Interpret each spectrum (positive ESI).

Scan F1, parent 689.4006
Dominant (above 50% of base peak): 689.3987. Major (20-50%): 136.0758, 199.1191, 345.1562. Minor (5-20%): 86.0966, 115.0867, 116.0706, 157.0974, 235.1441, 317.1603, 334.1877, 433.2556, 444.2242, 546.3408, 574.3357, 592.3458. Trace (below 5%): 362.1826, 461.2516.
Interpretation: Fragments with one fitting formula: 116.0706 C5H10NO2+, 115.0867 C5H11N2O+, 86.0966 C5H12N+. Elutes at 2.7 min.

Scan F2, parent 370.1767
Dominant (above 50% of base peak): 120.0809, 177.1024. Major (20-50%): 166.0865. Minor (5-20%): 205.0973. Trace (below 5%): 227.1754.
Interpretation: [M+H]+ of C20H23N3O4; a weak lead is Gly-Phe-Phe, NCC(=O)NC(Cc1ccccc1)C(=O)NC(Cc1ccccc1)C(=O)O or something close to it. Likely class: Carboxylic acids and derivatives. Confidence 0.64. Elutes at 2.7 min.
Peak formulas, by exact mass: 205.0973: C11H13N2O2+; 177.1024: C10H13N2O+; 166.0865: C9H12NO2+; 120.0809: C8H10N+
Possible structures for C20H23N3O4 [M+H]+ (probability): Gly-Phe-Phe, NCC(=O)NC(Cc1ccccc1)C(=O)NC(Cc1ccccc1)C(=O)O, p=64%; Phe-Gly-Phe, NC(Cc1ccccc1)C(=O)NCC(=O)NC(Cc1ccccc1)C(=O)O, p=5%; something else, p=31%

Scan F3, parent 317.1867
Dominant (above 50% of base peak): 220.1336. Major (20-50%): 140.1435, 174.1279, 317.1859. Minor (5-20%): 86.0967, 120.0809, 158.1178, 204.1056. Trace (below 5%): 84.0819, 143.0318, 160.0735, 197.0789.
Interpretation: Fragments with one fitting formula: 174.1279 C12H16N+, 140.1435 C9H18N+, 120.0809 C8H10N+, 86.0967 C5H12N+. Formula candidates: C18H25N2O3+ 0.15. Elutes at 2.7 min.

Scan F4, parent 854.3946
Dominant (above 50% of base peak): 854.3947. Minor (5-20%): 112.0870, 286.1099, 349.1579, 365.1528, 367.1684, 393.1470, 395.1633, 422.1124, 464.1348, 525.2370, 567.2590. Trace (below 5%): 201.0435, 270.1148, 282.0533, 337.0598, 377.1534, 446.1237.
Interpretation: Not annotated. Elutes at 2.7 min.

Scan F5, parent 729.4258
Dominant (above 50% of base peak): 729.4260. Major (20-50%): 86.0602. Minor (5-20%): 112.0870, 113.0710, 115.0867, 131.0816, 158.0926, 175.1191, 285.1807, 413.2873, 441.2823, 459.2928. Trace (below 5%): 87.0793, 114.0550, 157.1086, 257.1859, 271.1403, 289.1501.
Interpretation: Fragments with one fitting formula: 131.0816 C5H11N2O2+, 115.0867 C5H11N2O+, 114.0550 C5H8NO2+, 113.0710 C5H9N2O+, 86.0602 C4H8NO+. Elutes at 2.7 min.

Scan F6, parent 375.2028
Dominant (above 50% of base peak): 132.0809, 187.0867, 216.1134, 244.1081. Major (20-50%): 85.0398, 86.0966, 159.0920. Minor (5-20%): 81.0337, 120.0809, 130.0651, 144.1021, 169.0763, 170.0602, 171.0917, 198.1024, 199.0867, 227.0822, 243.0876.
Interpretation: [M+H]+ of C19H26N4O4; a weak lead is CC(C)CC(NC(=O)C(Cc1c[nH]c2ccccc12)NC(=O)CN)C(=O)O or something close to it. Confidence 0.52. Elutes at 2.7 min.
Peak formulas, by exact mass: 244.1081: C13H14N3O2+; 243.0876: C12H11N4O2+; 227.0822: C13H11N2O2+; 216.1134: C12H14N3O+; 199.0867: C12H11N2O+; 198.1024: C12H12N3+; 187.0867: C11H11N2O+; 171.0917: C11H11N2+; 170.0602: C11H8NO+; 169.0763: C11H9N2+; 159.0920: C10H11N2+; 144.1021: C7H14NO2+; 132.0809: C9H10N+; 130.0651: C9H8N+; 120.0809: C8H10N+; 86.0966: C5H12N+; 85.0398: C3H5N2O+; 81.0337: C5H5O+
Possible structures for C19H26N4O4 [M+H]+ (probability): CC(C)CC(NC(=O)C(Cc1c[nH]c2ccccc12)NC(=O)CN)C(=O)O, p=6%; CCC(C)C(NC(=O)C(Cc1c[nH]c2ccccc12)NC(=O)CN)C(=O)O, p=6%; something else, p=88%

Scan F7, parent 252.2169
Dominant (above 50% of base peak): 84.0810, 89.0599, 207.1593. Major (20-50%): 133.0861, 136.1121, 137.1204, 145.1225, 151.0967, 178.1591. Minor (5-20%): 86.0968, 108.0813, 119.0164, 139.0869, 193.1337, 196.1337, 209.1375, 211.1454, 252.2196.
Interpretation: The ion is C12H30NO4+. A better scan would help confirm this. Confidence 0.95. Elutes at 2.7 min.
Peak formulas, by exact mass: 252.2196: C12H30NO4+ (precursor); 207.1593: C10H23O4+; 151.0967: C6H15O4+; 133.0861: C6H13O3+; 89.0599: C4H9O2+

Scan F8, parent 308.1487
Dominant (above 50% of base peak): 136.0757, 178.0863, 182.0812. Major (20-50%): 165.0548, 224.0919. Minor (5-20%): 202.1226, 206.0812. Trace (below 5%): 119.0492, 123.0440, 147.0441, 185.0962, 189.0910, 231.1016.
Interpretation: Likely formula C16H21NO5 ([M+H]+, ion C16H22NO5+). Likely class: Carboxylic acids and derivatives. Confidence 0.88. Elutes at 2.7 min.
Peak formulas, by exact mass: 224.0919: C11H14NO4+; 206.0812: C11H12NO3+; 202.1226: C13H16NO+; 182.0812: C9H12NO3+; 178.0863: C10H12NO2+; 165.0548: C9H9O3+; 136.0757: C8H10NO+

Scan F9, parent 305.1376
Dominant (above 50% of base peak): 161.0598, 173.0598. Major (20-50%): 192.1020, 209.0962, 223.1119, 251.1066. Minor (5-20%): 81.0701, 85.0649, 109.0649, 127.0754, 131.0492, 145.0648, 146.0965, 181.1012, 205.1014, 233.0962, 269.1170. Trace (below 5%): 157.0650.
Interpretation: Likely formula C17H20O5 ([M+H]+, ion C17H21O5+). Confidence 0.78. Elutes at 2.8 min.
Peak formulas, by exact mass: 269.1170: C17H17O3+; 251.1066: C17H15O2+; 233.0962: C17H13O+; 223.1119: C16H15O+; 209.0962: C15H13O+; 205.1014: C16H13+; 181.1012: C14H13+; 173.0598: C11H9O2+; 161.0598: C10H9O2+; 157.0650: C11H9O+; 145.0648: C10H9O+; 131.0492: C9H7O+; 127.0754: C7H11O2+; 109.0649: C7H9O+; 85.0649: C5H9O+; 81.0701: C6H9+

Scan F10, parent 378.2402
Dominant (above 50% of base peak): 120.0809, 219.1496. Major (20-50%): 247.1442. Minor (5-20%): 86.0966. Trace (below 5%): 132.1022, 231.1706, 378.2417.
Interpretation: [M+H]+ of C20H31N3O4; a weak lead is Phe-Leu-Val, CC(C)CC(NC(=O)C(N)Cc1ccccc1)C(=O)NC(C(=O)O)C(C)C or something close to it. Confidence 0.52. Elutes at 2.8 min.
Peak formulas, by exact mass: 378.2417: C20H32N3O4+ (precursor); 247.1442: C14H19N2O2+; 231.1706: C11H23N2O3+; 219.1496: C13H19N2O+; 120.0809: C8H10N+; 86.0966: C5H12N+

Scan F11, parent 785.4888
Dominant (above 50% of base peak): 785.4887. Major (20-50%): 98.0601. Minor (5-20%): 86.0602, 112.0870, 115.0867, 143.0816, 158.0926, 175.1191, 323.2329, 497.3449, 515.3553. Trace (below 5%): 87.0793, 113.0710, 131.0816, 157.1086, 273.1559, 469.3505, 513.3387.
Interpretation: Ion formula probably C35H65N10O10+. Confidence 0.58. Elutes at 2.8 min.
Peak formulas, by exact mass: 785.4887: C35H65N10O10+ (precursor); 323.2329: C18H31N2O3+; 175.1191: C6H15N4O2+; 158.0926: C6H12N3O2+; 157.1086: C6H13N4O+; 143.0816: C6H11N2O2+; 131.0816: C5H11N2O2+; 115.0867: C5H11N2O+; 113.0710: C5H9N2O+; 112.0870: C5H10N3+; 98.0601: C5H8NO+; 86.0602: C4H8NO+

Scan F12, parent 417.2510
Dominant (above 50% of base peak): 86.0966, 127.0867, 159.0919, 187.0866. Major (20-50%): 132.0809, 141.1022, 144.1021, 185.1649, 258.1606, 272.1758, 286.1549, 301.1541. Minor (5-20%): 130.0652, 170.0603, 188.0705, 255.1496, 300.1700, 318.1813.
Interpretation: [M+H]+ of C22H32N4O4; a weak lead is CC(C)CC(NC(=O)C(N)C(C)C)C(=O)NC(Cc1c[nH]c2ccccc12)C(=O)O or something close to it. Likely class: Polypeptides. Confidence 0.52. Elutes at 2.8 min.
Peak formulas, by exact mass: 318.1813: C17H24N3O3+; 301.1541: C17H21N2O3+; 300.1700: C17H22N3O2+; 286.1549: C16H20N3O2+; 272.1758: C16H22N3O+; 258.1606: C15H20N3O+; 255.1496: C16H19N2O+; 188.0705: C11H10NO2+; 187.0866: C11H11N2O+; 185.1649: C10H21N2O+; 170.0603: C11H8NO+; 159.0919: C10H11N2+; 144.1021: C7H14NO2+; 141.1022: C7H13N2O+; 132.0809: C9H10N+; 130.0652: C9H8N+; 127.0867: C6H11N2O+; 86.0966: C5H12N+

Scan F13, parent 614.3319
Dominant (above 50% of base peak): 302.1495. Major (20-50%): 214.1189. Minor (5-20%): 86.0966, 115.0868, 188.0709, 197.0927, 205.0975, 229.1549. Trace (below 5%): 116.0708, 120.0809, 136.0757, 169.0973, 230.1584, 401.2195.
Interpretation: Fragments with one fitting formula: 115.0868 C5H11N2O+, 86.0966 C5H12N+. Elutes at 2.8 min.

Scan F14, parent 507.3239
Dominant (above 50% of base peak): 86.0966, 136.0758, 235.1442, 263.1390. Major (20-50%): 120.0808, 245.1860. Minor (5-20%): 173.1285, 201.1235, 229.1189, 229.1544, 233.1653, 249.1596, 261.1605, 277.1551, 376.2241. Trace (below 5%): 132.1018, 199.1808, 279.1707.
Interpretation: Fragments with one fitting formula: 120.0808 C8H10N+, 86.0966 C5H12N+. Formula candidates: C28H47N2O4S+ 0.14. Elutes at 2.8 min.

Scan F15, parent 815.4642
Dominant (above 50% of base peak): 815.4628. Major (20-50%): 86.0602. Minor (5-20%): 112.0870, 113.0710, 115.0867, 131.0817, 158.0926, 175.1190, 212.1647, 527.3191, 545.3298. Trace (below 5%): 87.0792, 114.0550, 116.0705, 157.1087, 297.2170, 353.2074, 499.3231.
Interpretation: Fragments with one fitting formula: 131.0817 C5H11N2O2+, 116.0705 C5H10NO2+, 115.0867 C5H11N2O+, 114.0550 C5H8NO2+, 113.0710 C5H9N2O+, 86.0602 C4H8NO+. Elutes at 2.8 min.

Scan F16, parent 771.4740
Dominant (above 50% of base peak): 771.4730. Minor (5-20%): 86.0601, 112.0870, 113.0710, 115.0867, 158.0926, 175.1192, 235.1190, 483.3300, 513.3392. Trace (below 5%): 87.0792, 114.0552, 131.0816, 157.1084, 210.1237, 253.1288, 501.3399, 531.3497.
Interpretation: Ion formula probably C34H63N10O10+. Confidence 0.79. Elutes at 2.8 min.
Peak formulas, by exact mass: 771.4730: C34H63N10O10+ (precursor); 210.1237: C10H16N3O2+; 175.1192: C6H15N4O2+; 158.0926: C6H12N3O2+; 157.1084: C6H13N4O+; 131.0816: C5H11N2O2+; 115.0867: C5H11N2O+; 114.0552: C5H8NO2+; 113.0710: C5H9N2O+; 112.0870: C5H10N3+; 86.0601: C4H8NO+

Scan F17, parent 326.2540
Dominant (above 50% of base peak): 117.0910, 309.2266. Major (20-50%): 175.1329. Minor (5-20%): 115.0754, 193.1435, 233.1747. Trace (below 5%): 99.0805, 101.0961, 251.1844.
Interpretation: [M+NH4]+ of C15H32O6; a weak lead is PPG (5), CC(O)COC(C)COC(C)COC(C)COC(C)CO or something close to it. Likely class: Organooxygen compounds. Confidence 0.57. Elutes at 2.8 min.
Peak formulas, by exact mass: 309.2266: C15H33O6+; 233.1747: C12H25O4+; 193.1435: C9H21O4+; 175.1329: C9H19O3+; 117.0910: C6H13O2+; 115.0754: C6H11O2+; 99.0805: C6H11O+
Possible structures for C15H32O6 [M+NH4]+ (probability): PPG (5), CC(O)COC(C)COC(C)COC(C)COC(C)CO, p=33%; OCCCOCCCOCCCOCCCOCCCO, p=22%; CC(O)COCC(C)OCC(C)OCC(C)OCC(C)O (in silico), p=6%; CC(O)COC(C)COCC(C)OCC(C)OCC(C)O, p=4%; CC(O)COCC(C)OC(C)COCC(C)OC(C)CO, p=3%; something else, p=32%

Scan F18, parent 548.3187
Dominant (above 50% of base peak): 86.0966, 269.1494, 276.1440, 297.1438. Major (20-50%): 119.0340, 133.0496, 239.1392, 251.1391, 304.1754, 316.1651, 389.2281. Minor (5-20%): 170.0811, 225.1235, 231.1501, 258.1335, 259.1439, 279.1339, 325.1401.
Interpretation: Fragments with one fitting formula: 86.0966 C5H12N+. Elutes at 2.9 min.

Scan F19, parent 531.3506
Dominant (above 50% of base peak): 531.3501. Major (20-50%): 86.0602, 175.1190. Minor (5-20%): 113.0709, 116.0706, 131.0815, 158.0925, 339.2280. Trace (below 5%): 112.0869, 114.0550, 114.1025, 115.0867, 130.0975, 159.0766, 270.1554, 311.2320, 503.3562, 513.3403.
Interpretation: Fragments with one fitting formula: 131.0815 C5H11N2O2+, 116.0706 C5H10NO2+, 115.0867 C5H11N2O+, 114.0550 C5H8NO2+, 113.0709 C5H9N2O+, 86.0602 C4H8NO+. Formula candidates: C24H47N6O7+ 0.20. Elutes at 2.9 min.

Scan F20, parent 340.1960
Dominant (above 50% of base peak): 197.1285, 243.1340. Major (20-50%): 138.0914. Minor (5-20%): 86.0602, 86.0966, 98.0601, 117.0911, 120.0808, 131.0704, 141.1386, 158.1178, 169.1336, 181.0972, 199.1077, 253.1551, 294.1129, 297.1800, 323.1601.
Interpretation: Fragments with one fitting formula: 158.1178 C8H16NO2+, 141.1386 C8H17N2+, 120.0808 C8H10N+, 86.0966 C5H12N+, 86.0602 C4H8NO+. Elutes at 2.9 min.

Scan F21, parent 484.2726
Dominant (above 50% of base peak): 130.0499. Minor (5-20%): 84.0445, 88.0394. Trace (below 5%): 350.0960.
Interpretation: Fragments with one fitting formula: 130.0499 C5H8NO3+, 88.0394 C3H6NO2+, 84.0445 C4H6NO+. Formula candidates: C25H42NO6S+ 0.45. Elutes at 2.9 min.

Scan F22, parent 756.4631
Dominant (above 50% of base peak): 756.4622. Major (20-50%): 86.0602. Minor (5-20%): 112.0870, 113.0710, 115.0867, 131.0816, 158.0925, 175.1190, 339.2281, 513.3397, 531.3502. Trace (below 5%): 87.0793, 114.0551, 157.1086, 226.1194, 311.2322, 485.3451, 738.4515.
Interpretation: Losses from the precursor: H2O to 738.4515. Fragments with one fitting formula: 131.0816 C5H11N2O2+, 115.0867 C5H11N2O+, 114.0551 C5H8NO2+, 113.0710 C5H9N2O+, 86.0602 C4H8NO+. Elutes at 2.9 min.

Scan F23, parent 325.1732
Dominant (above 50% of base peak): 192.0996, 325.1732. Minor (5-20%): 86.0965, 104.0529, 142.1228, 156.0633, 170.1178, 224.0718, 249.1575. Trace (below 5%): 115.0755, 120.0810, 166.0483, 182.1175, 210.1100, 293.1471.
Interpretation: Ion formula probably C14H26N2NaO5+. Confidence 0.51. Elutes at 2.9 min.
Peak formulas, by exact mass: 325.1732: C14H26N2NaO5+ (precursor); 249.1575: C12H22N2NaO2+; 192.0996: C9H15NNaO2+; 170.1178: C9H16NO2+; 156.0633: C5H11NNaO3+; 142.1228: C8H16NO+; 86.0965: C5H12N+

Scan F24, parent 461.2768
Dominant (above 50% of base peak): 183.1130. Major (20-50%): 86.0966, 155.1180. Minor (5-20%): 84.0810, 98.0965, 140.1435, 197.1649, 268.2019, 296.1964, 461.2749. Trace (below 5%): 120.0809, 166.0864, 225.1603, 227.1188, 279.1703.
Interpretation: Likely formula C24H36N4O5 ([M+H]+, ion C24H37N4O5+). Confidence 0.71. Elutes at 2.9 min.
Peak formulas, by exact mass: 461.2749: C24H37N4O5+ (precursor); 296.1964: C15H26N3O3+; 279.1703: C15H23N2O3+; 268.2019: C14H26N3O2+; 225.1603: C12H21N2O2+; 197.1649: C11H21N2O+; 183.1130: C9H15N2O2+; 155.1180: C8H15N2O+; 140.1435: C9H18N+; 120.0809: C8H10N+; 98.0965: C6H12N+; 86.0966: C5H12N+; 84.0810: C5H10N+

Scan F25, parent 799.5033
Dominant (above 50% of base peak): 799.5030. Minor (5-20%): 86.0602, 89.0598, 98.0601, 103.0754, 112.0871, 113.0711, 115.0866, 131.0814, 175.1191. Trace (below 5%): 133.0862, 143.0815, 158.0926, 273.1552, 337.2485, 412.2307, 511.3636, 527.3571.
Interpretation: Likely formula C36H66N10O10 ([M+H]+, ion C36H67N10O10+). Confidence 0.79. Elutes at 2.9 min.
Peak formulas, by exact mass: 799.5030: C36H67N10O10+ (precursor); 337.2485: C19H33N2O3+; 273.1552: C11H21N4O4+; 175.1191: C6H15N4O2+; 158.0926: C6H12N3O2+; 143.0815: C6H11N2O2+; 131.0814: C5H11N2O2+; 115.0866: C5H11N2O+; 113.0711: C5H9N2O+; 112.0871: C5H10N3+; 103.0754: C5H11O2+; 98.0601: C5H8NO+; 86.0602: C4H8NO+
Possible structures for C36H66N10O10 [M+H]+ (probability): CCCCCCCCCCCCC(=O)NC(CCCN(O)C=O)C(=O)NC(CCCNC(=N)N)C(=O)N(O)CCCC1NC(=O)C(CCCN(O)C=O)NC1=O (in silico), p=7%; CC(C)CCCCCCCCCC(=O)NC(CCCN(O)C=O)C(=O)NC(CCCNC(=N)N)C(=O)N(O)CCCC1NC(=O)C(CCCN(O)C=O)NC1=O (in silico), p=5%; CCC(C)CCCCCCCCC(=O)NC(CCCN(O)C=O)C(=O)NC(CCCNC(=N)N)C(=O)N(O)CCCC1NC(=O)C(CCCN(O)C=O)NC1=O (in silico), p=3%; something else, p=85%

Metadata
Species: Amycolatopsis
MS platform: Q-Exactive
Preparation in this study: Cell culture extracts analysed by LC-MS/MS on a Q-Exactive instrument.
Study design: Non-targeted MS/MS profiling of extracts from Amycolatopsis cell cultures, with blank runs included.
Method: Q-Exactive LC-MS/MS
Material: cell culture extract
Title: Amycolatopsis Extracts
MassIVE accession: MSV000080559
